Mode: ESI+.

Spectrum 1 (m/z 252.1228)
>30%: 121.065 [C8H9O+]
10-30%: 136.075 [C8H10NO+]	144.961	234.112 [C13H16NO3+]
<10%: 73.978	116.966	136.030	187.146	200.103	208.778	234.075	252.119
Best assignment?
Best ion formula, uncertain: C13H18NO4+. This ion alone may not settle the call. Estimated probability 0.87. It comes off at 110 s.

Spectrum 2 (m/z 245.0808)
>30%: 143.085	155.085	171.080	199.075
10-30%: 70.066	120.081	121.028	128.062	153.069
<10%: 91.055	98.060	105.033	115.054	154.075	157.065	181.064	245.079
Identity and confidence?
Losses from the precursor: CH2O2 to 199.075, C2H2O3 to 171.080. Small ions: 155.085 C12H11+, 143.085 C11H11+, 105.033 C7H5O+, 98.060 C5H8NO+. It comes off at 180 s.

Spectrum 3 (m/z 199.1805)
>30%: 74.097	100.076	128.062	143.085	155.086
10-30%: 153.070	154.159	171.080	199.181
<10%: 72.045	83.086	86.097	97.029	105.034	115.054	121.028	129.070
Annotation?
The ion is C11H23N2O+. May be an in-source fragment. It comes off at 181 s.

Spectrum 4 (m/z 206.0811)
>30%: 206.081 [C11H12NO3+ (precursor)]
10-30%: 108.081 [C7H10N+]	116.053	134.060 [C8H8NO+]
<10%: 88.022	107.996	136.075 [C8H10NO+]	139.113	147.069	158.916	160.075 [C10H10NO+]
Best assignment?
Ion C11H12NO3+, likely [M+H]+ of C11H11NO3; structure open. Estimated probability 0.89. It comes off at 186 s.

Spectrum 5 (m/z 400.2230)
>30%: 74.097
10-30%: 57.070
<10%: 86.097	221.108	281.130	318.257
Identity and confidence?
Small ions: 74.097 C4H12N+. Ranked ion formulas (unconfirmed): C22H30N3O4+ 0.28. It comes off at 225 s.

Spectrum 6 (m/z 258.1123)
>30%: 91.055 [C7H7+]	184.112 [C13H14N+]	212.107 [C14H14NO+]	230.117 [C14H16NO2+]
10-30%: 82.066 [C5H8N+]	94.065 [C6H8N+]	103.054 [C8H7+]	131.049 [C9H7O+]	143.073 [C10H9N+•]	144.080 [C10H10N+]	156.081 [C11H10N+]	170.096 [C12H12N+]	212.143
<10%: 105.070 [C8H9+]	107.049 [C7H7O+]	143.085 [C11H11+]	158.925	169.089	182.096 [C13H12N+]	202.086 [C12H12NO2+]
Annotation?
Ion C15H16NO3+, likely [M+H]+ of C15H15NO3; structure open. Estimated probability 0.86. It comes off at 251 s.
Chance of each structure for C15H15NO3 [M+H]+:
  3-(3-formyl-2,5-dimethylpyrrol-1-yl)-4-methylbenzoic acid, Cc1ccc(C(=O)O)cc1-n1c(C)cc(C=O)c1C (9%)
  Cc1ccc(C=O)n1C(Cc1ccccc1)C(=O)O (in silico) (6%)
  something else (85%)

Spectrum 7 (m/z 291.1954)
>30%: 55.018 [C3H3O+]	55.055 [C4H7+]	67.055 [C5H7+]	69.071 [C5H9+]	71.086 [C5H11+]	79.055 [C6H7+]	81.070 [C6H9+]	83.086 [C6H11+]	91.055 [C7H7+]	93.070 [C7H9+]	95.050 [C6H7O+]	95.086 [C7H11+]	97.065 [C6H9O+]	97.101 [C7H13+]	107.049 [C7H7O+]	107.086 [C8H11+]	109.065 [C7H9O+]	109.101 [C8H13+]	119.086 [C9H11+]	125.096 [C8H13O+]	133.101 [C10H13+]	145.101 [C11H13+]	149.023 [C8H5O3+]	151.111 [C10H15O+]	163.112 [C11H15O+]	177.126	219.091	222.268	247.086	275.200
10-30%: 51.949	71.050 [C4H7O+]	74.097	85.066 [C5H9O+]	105.070 [C8H9+]
Identity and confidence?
Ion C18H27O3+, likely [M+H]+ of C18H26O3; structure open. Estimated probability 0.82. It comes off at 258 s.

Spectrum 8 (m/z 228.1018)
>30%: 95.086	182.096 [C13H12N+]	219.200	228.102 [C14H14NO2+ (precursor)]
10-30%: 67.055 [C5H7+]	91.055 [C7H7+]	109.101	165.070 [C13H9+]	210.092 [C14H12NO+]
<10%: 55.055 [C4H7+]	57.070 [C4H9+]	69.070 [C5H9+]	81.071 [C6H9+]	83.086	97.102	125.912	129.115	175.149	180.082 [C13H10N+]	193.159
Which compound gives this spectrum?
Ion C14H14NO2+, likely [M+H]+ of C14H13NO2; structure open. Estimated probability 0.84. It comes off at 263 s.

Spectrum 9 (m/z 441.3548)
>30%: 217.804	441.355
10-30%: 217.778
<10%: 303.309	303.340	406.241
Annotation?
The ion is C24H50NaO5+. This ion alone may not settle the call. It comes off at 384 s.

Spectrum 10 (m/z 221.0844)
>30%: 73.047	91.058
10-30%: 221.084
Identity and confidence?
Likely metal adduct ion. This scan alone may not settle the call. Estimated probability 0.95. It comes off at 494 s.

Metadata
The study covers: Botrytis cinerea, Bacillus subtilis
Mass spectrometer: Q Exactive HF
Method: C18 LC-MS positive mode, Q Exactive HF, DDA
Title: Botrytis-Bacillus - Interaction
MassIVE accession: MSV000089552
